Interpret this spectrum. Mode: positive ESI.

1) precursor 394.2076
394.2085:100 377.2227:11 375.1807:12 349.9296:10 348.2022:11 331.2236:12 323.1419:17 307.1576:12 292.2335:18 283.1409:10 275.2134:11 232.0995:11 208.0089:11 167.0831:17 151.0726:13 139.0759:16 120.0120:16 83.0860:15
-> Neutral losses: CH2O2 to 348.2022. By mass alone: 83.0860 C6H11+. No confident formula. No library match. Retention time: 342 s.

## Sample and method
Sample origin: Homo sapiens
Acquired on: maXis
Preparation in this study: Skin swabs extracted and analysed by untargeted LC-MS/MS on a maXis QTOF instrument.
Clinical group: psoriasis
Material: skin swab
Study: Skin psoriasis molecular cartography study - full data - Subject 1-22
